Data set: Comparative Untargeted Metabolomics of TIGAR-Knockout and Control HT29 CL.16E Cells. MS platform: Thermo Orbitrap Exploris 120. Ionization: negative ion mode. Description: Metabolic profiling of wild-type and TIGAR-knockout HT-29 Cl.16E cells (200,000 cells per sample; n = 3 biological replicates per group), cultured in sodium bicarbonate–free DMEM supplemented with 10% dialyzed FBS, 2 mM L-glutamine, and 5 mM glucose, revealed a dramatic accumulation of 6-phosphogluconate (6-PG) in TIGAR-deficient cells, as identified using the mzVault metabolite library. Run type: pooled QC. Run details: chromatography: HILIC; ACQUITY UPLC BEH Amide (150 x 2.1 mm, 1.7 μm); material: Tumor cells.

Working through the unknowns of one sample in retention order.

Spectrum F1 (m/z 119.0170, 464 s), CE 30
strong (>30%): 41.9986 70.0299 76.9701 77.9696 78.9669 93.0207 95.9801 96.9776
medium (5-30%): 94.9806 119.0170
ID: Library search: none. No formula scored well. Precursor loses C3H6 to 76.9701.

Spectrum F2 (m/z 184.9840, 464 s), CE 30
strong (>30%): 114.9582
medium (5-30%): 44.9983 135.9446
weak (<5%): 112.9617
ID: Reads as inorganic or metal-containing ion. (p = 0.65)

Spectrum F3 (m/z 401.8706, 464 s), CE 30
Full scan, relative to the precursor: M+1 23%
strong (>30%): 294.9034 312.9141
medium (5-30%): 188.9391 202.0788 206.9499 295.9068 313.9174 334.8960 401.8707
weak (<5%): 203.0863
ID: Reads as inorganic or metal-containing ion. (p = 0.80)
